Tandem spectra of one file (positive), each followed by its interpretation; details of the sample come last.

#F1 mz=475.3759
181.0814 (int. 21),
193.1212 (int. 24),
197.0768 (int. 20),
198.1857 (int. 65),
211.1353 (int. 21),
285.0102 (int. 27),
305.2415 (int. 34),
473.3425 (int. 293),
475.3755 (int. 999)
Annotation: Ion formula C28H52NaO4+; adduct and structure open. Another ion of the same compound would help confirm this. tR 397 s.

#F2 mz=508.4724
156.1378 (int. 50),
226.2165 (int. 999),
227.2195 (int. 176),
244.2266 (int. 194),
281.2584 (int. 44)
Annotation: C32H62NO3+; most likely C32H61NO3 as [M+H]+. No structure assigned. (p = 0.86). tR 418 s.
Ranked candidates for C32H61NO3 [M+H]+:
  CCCCCCCCC=CCCCCCCCC(=O)OCCNC(=O)CCCCCCCCCCC (in silico) (0.11)
  none of these (0.89)
Peaks:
  156.1378: C9H18NO+
  226.2165: C14H28NO+
  244.2266: C14H30NO2+

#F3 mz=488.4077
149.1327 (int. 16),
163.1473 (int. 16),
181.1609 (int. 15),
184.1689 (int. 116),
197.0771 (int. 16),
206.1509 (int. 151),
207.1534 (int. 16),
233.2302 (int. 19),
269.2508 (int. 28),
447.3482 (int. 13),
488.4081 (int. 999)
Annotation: Tentatively the lipid Cer 29:2;O2 (C29H55NO3, [M+Na]+). (p = 0.59). tR 406 s.
Peaks:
  149.1327: C11H17+
  163.1473: C12H19+
  184.1689: C11H22NO+
  206.1509: C11H21NNaO+
  488.4081: precursor

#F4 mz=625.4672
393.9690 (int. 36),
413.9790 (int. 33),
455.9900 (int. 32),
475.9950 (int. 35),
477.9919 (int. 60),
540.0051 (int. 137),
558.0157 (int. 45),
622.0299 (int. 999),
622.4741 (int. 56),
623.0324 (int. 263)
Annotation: Ion formula C36H65O8+; adduct and structure open. Another ion of the same compound would help confirm this. Some main peaks are unassigned, so the spectrum may be mixed. tR 403 s.

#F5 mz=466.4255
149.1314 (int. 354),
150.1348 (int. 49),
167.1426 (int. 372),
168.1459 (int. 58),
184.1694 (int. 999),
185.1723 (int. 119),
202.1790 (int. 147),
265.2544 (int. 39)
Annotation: C29H56NO3+; most likely C29H55NO3 as [M+H]+. No structure assigned. (p = 0.82). tR 394 s.
Peaks:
  149.1314: C11H17+
  167.1426: C11H19O+
  184.1694: C11H22NO+
  202.1790: C11H24NO2+

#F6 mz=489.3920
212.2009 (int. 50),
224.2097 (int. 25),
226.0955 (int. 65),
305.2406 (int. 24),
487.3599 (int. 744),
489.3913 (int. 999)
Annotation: Ion formula C29H54NaO4+; adduct and structure open. Another ion of the same compound would help confirm this. tR 412 s.

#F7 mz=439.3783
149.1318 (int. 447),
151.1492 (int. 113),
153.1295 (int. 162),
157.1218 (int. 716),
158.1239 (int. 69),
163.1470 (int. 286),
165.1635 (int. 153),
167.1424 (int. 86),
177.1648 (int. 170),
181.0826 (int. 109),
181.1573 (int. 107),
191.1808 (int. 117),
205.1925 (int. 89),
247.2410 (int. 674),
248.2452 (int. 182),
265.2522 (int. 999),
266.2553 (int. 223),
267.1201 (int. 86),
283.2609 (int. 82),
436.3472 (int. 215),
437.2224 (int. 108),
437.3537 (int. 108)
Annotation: [M+H]+ of FA 17:1 ester of 3-hydroxydecanoic acid, C27H50O4. A better scan would help confirm this. (p = 0.92). tR 383 s.
Peaks:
  149.1318: C11H17+
  157.1218: C9H17O2+
  163.1470: C12H19+
  165.1635: C12H21+
  167.1424: C11H19O+
  247.2410: C18H31+
  265.2522: C18H33O+

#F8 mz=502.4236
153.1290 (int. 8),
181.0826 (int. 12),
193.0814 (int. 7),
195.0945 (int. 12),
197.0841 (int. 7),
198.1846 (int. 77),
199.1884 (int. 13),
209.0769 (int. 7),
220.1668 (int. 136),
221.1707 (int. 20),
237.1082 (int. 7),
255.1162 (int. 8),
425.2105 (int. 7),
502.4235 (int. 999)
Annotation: Ion formula probably C30H57NNaO3+. Another ion of the same compound would help confirm this. (p = 0.73). tR 420 s.
Peaks:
  181.0826: C8H14NaO3+
  198.1846: C12H24NO+
  220.1668: C12H23NNaO+
  502.4235: precursor

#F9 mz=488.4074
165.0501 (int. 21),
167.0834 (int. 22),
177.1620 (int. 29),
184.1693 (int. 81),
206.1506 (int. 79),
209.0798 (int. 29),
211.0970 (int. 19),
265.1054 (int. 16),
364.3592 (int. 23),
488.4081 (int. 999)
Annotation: C29H55NNaO3+; most likely C29H55NO3 as [M+Na]+. No structure assigned. Another ion of the same compound would help confirm this. (p = 0.80). tR 398 s.
Peaks:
  184.1693: C11H22NO+
  206.1506: C11H21NNaO+
  488.4081: precursor

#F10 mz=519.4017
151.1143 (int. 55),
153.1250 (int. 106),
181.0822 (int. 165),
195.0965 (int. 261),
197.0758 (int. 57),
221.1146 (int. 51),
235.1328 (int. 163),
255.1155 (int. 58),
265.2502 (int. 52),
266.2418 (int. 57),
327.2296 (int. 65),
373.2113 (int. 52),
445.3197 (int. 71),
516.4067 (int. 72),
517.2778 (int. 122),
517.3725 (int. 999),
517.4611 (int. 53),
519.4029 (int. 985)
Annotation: Ion formula probably C30H56NaO5+. Another ion of the same compound would help confirm this. tR 383 s.

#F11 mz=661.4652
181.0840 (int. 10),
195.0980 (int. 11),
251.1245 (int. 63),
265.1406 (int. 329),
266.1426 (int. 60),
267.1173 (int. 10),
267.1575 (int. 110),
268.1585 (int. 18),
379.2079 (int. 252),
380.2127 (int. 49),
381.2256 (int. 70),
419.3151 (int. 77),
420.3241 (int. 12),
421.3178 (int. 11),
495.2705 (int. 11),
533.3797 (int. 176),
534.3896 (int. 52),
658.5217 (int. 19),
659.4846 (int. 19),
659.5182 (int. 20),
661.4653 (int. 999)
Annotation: C37H66NaO8+; most likely C37H66O8 as [M+Na]+. No structure assigned. Likely class: Fatty Acyls. (p = 0.90). tR 431 s.
Peaks:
  251.1245: C12H20NaO4+
  265.1406: C13H22NaO4+
  267.1575: C15H23O4+
  379.2079: C19H32NaO6+
  381.2256: C21H33O6+
  419.3151: C26H43O4+
  533.3797: C30H54NaO6+
  661.4653: precursor

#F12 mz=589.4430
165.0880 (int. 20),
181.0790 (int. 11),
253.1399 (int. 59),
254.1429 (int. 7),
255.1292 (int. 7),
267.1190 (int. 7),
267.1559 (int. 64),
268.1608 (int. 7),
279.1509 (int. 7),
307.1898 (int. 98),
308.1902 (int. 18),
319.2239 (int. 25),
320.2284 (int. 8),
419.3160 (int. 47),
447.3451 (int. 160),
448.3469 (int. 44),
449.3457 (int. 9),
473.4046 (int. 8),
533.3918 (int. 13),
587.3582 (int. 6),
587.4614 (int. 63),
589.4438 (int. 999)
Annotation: C34H62NaO6+; most likely C34H62O6 as [M+Na]+. No structure assigned. (p = 0.83). tR 421 s.
Peaks:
  165.0880: C8H14NaO2+
  253.1399: C12H22NaO4+
  267.1190: C12H20NaO5+
  267.1559: C13H24NaO4+
  307.1898: C18H27O4+
  319.2239: C18H32NaO3+
  419.3160: C26H43O4+
  589.4438: precursor

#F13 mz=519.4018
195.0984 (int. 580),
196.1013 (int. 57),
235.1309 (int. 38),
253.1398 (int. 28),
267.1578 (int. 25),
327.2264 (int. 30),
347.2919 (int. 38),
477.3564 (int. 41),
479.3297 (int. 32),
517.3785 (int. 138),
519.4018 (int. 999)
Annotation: Ion formula probably C30H56NaO5+. Another ion of the same compound would help confirm this. (p = 0.73). tR 381 s.
Peaks:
  195.0984: C9H16NaO3+
  235.1309: C12H20NaO3+
  253.1398: C12H22NaO4+
  267.1578: C15H23O4+
  347.2919: C21H40NaO2+
  519.4018: precursor

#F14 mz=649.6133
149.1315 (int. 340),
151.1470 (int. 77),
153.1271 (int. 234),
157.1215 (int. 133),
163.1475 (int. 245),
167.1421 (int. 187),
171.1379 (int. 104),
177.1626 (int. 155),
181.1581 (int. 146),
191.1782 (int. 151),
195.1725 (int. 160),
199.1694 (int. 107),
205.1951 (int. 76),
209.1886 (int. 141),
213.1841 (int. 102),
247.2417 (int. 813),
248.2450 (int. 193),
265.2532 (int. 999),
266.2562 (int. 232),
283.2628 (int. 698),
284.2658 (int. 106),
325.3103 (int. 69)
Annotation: Ion formula C42H81O4+; adduct and structure open. Likely class: Fatty Acyls. (p = 0.97). tR 391 s.
Peaks:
  149.1315: C11H17+
  151.1470: C11H19+
  153.1271: C10H17O+
  157.1215: C9H17O2+
  163.1475: C12H19+
  167.1421: C11H19O+
  171.1379: C10H19O2+
  177.1626: C13H21+
  181.1581: C12H21O+
  191.1782: C14H23+
  199.1694: C12H23O2+
  205.1951: C15H25+
  209.1886: C14H25O+
  213.1841: C13H25O2+
  247.2417: C18H31+
  283.2628: C18H35O2+
  325.3103: C21H41O2+

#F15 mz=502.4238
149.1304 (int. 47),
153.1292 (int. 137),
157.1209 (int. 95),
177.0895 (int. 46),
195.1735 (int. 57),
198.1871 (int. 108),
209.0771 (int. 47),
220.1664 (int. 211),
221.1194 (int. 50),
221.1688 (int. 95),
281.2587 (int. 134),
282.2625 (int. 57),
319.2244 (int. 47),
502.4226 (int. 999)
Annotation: Ion formula probably C30H57NNaO3+. Another ion of the same compound would help confirm this. tR 415 s.

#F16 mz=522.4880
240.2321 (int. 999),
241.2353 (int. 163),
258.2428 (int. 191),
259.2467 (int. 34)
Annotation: Ion formula probably C33H64NO3+. A better scan would help confirm this. (p = 0.84). tR 435 s.
Ranked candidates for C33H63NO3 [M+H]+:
  3-(dodecanoylamino)propyl (E)-octadec-9-enoate, CCCCCCCCC=CCCCCCCCC(=O)OCCCNC(=O)CCCCCCCCCCC (0.14)
  none of these (0.86)
Peaks:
  240.2321: C15H30NO+
  258.2428: C15H32NO2+

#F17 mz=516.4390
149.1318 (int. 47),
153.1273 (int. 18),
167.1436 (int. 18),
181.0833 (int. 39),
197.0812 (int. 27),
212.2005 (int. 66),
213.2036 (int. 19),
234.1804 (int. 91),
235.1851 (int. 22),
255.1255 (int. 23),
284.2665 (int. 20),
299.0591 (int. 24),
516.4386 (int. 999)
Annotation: Ion formula probably C31H59NNaO3+. A better scan would help confirm this. tR 430 s.

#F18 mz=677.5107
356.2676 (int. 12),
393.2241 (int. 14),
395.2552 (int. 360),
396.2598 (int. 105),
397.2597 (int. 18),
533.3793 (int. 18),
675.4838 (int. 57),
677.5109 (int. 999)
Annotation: C42H70NaO5+; most likely C42H70O5 as [M+Na]+. No structure assigned. Likely class: Steroids and steroid derivatives. Another ion of the same compound would help confirm this. (p = 0.70). tR 420 s.
Peaks:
  395.2552: C24H36NaO3+
  677.5109: precursor

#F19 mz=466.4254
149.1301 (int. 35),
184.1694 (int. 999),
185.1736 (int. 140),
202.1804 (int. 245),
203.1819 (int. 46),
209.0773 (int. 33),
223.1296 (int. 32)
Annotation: Formula candidates: C29H56NO3+ (37% of fragment height). Top candidate: [M+H]+ of C29H55NO3. Under C29H56NO3+: fragment formulas: 202.1804 C11H24NO2+, 184.1694 C11H22NO+. tR 383 s.

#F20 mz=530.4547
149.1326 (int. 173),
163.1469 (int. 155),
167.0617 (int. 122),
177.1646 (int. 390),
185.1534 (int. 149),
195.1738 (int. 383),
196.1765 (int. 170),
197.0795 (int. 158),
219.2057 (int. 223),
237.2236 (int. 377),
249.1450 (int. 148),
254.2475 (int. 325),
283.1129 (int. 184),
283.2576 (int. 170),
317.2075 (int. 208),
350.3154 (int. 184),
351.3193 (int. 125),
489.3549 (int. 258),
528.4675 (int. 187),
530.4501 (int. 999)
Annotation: Ion formula probably C32H61NNaO3+. Another ion of the same compound would help confirm this. tR 425 s.

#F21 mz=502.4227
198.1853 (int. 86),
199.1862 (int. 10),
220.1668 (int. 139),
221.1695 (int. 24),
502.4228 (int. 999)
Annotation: Ion formula probably C30H57NNaO3+. Another ion of the same compound would help confirm this. (p = 0.73). tR 423 s.
Peaks:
  198.1853: C12H24NO+
  220.1668: C12H23NNaO+
  502.4228: precursor

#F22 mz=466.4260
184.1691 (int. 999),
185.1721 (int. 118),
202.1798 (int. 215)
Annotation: Ion formula probably C29H56NO3+. (p = 0.85). tR 387 s.
Peaks:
  184.1691: C11H22NO+
  202.1798: C11H24NO2+

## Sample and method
MS platform: maXis
Study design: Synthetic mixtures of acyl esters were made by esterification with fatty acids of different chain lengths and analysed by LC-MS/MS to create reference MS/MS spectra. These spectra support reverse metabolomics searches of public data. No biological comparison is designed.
Method: LC-MS/MS, maXis Q-ToF, positive mode
Material: synthetic acyl ester mixture with fatty acid C18:1
Run type: standard
Title: Synthetic mixtures of acyl esters
